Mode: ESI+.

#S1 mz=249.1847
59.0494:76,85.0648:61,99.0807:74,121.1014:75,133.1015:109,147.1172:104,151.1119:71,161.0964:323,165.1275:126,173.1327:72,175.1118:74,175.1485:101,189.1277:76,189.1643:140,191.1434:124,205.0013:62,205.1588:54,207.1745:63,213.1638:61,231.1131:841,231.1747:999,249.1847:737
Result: Ion C16H25O2+, likely [M+H]+ of C16H24O2; structure open. It comes off at 587 s.
Annotated peaks: 249.1847 = precursor | 231.1747 = C16H23O+ loss of H2O | 213.1638 = C16H21+ loss of 2 H2O | 207.1745 = C14H23O+ loss of C2H2O | 205.1588 = C14H21O+ loss of C2H4O | 191.1434 = C13H19O+ loss of C3H6O | 189.1643 = C14H21+ loss of C2H4O2 | 189.1277 = C13H17O+ loss of C3H8O | 175.1485 = C13H19+ loss of C3H6O2 | 175.1118 = C12H15O+ loss of C4H10O | 173.1327 = C13H17+ loss of C3H8O2 | 165.1275 = C11H17O+ loss of C5H8O | 161.0964 = C11H13O+ loss of C5H12O | 151.1119 = C10H15O+ loss of C6H10O | 147.1172 = C11H15+ | 133.1015 = C10H13+ | 121.1014 = C9H13+ | 99.0807 = C6H11O+ | 85.0648 = C5H9O+ | 59.0494 = C3H7O+

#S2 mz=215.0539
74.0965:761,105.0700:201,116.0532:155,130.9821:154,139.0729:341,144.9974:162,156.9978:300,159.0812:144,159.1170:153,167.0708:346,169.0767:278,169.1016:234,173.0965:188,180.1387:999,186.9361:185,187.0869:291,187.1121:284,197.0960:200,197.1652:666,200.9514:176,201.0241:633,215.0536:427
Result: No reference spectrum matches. No confident formula. Small ions: 167.0708 C9H11O3+. It comes off at 586 s.

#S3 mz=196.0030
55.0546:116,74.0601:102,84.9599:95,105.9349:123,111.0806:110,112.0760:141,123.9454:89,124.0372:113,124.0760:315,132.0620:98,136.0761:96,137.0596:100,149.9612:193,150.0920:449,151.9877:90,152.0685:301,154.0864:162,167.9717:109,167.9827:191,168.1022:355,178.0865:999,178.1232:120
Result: Reads as iron adduct ion (FeC4H12O5+). A better scan would help confirm this. It comes off at 589 s.

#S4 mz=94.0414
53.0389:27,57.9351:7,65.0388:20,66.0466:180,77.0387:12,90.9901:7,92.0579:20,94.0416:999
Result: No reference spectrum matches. No confident formula. Neutral losses: CO to 66.0466. Small ions: 77.0387 C6H5+, 65.0388 C5H5+, 53.0389 C4H5+. It comes off at 585 s.

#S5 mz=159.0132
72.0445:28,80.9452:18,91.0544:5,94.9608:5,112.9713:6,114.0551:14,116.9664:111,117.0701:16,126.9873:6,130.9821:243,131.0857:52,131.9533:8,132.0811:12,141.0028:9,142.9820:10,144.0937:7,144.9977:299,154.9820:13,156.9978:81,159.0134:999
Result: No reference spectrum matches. No confident formula. Neutral losses: C2H4 to 130.9821, C3H6 to 116.9664. It comes off at 595 s.

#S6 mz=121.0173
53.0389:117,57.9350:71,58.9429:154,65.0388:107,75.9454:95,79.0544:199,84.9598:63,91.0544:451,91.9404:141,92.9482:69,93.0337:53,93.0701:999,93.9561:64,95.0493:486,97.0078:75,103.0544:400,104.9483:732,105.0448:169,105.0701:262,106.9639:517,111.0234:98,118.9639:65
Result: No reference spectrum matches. No confident formula. It comes off at 599 s.

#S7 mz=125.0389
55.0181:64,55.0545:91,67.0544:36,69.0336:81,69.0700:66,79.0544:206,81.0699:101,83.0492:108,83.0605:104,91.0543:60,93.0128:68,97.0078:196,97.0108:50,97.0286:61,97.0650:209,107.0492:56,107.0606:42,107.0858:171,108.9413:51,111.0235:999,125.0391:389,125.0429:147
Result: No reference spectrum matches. No confident formula. Neutral losses: C2H4 to 97.0078. It comes off at 612 s.

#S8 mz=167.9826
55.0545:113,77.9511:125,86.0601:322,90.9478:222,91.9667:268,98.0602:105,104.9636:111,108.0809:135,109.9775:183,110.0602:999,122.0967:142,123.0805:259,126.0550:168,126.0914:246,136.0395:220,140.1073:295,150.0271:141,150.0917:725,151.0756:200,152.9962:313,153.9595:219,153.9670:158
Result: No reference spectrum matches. No confident formula. It comes off at 580 s.

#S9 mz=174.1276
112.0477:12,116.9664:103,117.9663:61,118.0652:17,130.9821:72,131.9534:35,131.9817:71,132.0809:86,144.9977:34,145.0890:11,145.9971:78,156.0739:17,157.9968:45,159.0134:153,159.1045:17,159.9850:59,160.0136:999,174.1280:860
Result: Ion formula probably C12H16N+. This spectrum alone may not be enough to confirm it. Some main peaks are unassigned, so the spectrum may be mixed. It comes off at 607 s.

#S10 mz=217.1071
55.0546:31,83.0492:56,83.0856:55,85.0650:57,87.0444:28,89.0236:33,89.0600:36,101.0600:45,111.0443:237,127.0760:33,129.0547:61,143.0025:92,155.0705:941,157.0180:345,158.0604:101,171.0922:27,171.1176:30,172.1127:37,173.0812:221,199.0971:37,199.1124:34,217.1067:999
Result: Ion C10H17O5+, likely [M+H]+ of C10H16O5; structure open. It comes off at 585 s.
Annotated peaks: 217.1067 = precursor | 173.0812 = C8H13O4+ loss of C2H4O | 155.0705 = C8H11O3+ loss of C2H6O2 | 129.0547 = C6H9O3+ loss of C4H8O2 | 111.0443 = C6H7O2+ | 101.0600 = C5H9O2+ | 85.0650 = C5H9O+ | 83.0856 = C6H11+ | 83.0492 = C5H7O+
Possible structures (probability): Lactone G (AA-DEG), O=C1CCCCC(=O)OCCOCCO1 as [M+H]+, p=21% | bis(2-hydroxyethyl) hexanedioate, O=C(CCCCC(=O)OCCO)OCCO as [M+H-H2O]+, p=6% | something else, p=73%

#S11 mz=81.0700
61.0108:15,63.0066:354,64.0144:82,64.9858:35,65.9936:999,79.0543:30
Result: Composition C6H9+; not identified further. This ion alone may not settle the call. It comes off at 572 s.

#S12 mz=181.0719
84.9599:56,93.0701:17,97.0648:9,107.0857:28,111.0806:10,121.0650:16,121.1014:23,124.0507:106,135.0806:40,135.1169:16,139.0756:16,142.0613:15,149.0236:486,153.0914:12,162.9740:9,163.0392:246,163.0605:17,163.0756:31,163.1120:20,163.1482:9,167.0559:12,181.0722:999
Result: Ion C7H9N4O2+, likely [M+H]+ of C7H8N4O2; structure open. It comes off at 609 s.

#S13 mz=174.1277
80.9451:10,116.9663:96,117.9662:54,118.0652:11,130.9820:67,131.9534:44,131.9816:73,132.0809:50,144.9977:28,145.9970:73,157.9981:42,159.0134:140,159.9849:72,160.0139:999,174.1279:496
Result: Ion formula probably C12H16N+. This ion alone may not settle the call. Some main peaks are unassigned, so the spectrum may be mixed. It comes off at 574 s.

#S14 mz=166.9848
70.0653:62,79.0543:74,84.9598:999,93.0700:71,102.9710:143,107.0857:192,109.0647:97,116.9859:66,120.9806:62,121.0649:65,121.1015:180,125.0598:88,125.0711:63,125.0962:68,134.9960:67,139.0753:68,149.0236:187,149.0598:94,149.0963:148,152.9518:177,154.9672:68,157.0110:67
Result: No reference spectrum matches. No confident formula. It comes off at 606 s.

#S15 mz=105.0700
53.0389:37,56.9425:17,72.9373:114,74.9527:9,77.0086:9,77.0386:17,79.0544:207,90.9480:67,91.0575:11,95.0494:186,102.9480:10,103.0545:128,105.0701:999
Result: Composition C8H9+; not identified further. It comes off at 588 s.

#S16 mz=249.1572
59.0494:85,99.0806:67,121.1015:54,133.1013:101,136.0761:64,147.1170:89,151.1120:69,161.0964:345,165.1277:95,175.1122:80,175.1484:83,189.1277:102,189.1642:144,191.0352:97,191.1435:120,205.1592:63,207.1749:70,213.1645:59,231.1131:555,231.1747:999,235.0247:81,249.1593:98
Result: Ion formula probably C12H22N2NaO2+. This ion alone may not settle the call. It comes off at 600 s.

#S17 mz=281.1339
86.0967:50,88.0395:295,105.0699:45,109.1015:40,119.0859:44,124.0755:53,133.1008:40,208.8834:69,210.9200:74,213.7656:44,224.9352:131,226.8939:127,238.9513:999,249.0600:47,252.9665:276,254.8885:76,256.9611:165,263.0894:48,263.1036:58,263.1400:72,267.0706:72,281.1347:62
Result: Composition C10H21N2O7+; not identified further. A better scan would help confirm this. Some main peaks are unassigned, so the spectrum may be mixed. It comes off at 583 s.

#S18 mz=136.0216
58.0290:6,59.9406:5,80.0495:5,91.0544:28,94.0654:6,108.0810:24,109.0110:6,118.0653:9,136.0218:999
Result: Ion formula probably C7H6NS+. It comes off at 588 s.

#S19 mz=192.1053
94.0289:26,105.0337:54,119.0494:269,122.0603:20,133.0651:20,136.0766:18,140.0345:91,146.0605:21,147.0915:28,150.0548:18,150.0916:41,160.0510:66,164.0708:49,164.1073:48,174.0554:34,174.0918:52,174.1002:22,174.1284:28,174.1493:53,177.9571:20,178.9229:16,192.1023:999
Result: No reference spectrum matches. No confident formula. It comes off at 597 s.

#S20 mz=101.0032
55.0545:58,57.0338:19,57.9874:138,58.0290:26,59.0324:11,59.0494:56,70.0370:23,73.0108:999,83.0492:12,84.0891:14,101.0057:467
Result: Composition C2H6NaOS+; not identified further. This ion alone may not settle the call. It comes off at 574 s.

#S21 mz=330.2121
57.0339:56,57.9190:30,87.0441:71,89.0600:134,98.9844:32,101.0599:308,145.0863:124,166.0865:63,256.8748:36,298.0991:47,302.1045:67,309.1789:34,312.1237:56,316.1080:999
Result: Composition C13H32NO8+; not identified further. A better scan would help confirm this. Some main peaks are unassigned, so the spectrum may be mixed. It comes off at 603 s.

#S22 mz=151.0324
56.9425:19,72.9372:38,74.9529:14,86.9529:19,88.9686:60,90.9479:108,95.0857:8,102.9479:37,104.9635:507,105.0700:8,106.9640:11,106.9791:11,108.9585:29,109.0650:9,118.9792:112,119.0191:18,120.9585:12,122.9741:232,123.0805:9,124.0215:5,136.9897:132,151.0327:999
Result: Likely inorganic or metal-containing ion. It comes off at 592 s.

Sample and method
Mass spectrometer: Q Exactive HF
Study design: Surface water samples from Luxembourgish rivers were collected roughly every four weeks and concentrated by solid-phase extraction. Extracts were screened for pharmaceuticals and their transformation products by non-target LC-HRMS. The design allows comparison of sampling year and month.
Method: LC-HRMS Q Exactive HF, positive mode
Setting: river, Luxembourg monitoring
Extract: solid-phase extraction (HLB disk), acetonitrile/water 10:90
Material: river surface water
Dataset: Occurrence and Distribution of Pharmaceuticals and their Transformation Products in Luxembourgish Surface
